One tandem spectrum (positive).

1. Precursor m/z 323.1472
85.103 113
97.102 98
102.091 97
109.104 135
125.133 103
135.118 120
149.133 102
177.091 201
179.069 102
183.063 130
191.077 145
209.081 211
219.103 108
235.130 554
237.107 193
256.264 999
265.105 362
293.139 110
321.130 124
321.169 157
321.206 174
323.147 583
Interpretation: Tentative composition C15H24NaO6+. The call may need more than this one scan. Elutes at 8.9 min.

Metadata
Organism or sample type: Ceratotherium simum simum
Instrument: maXis
Study design: Serum metabolomes of three rhinoceros species (black, greater one-horned, southern white) were profiled by untargeted LC-MS/MS. Serum was analysed undigested and after in vitro digestion, with blanks, pools and standards as controls.
Preparation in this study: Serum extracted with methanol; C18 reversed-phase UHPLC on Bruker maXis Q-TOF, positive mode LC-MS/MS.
Material: serum
Extract: methanol
Study: SD Zoo - Rhino serum - 2020
Keywords: Rhino, serum metabolome
MassIVE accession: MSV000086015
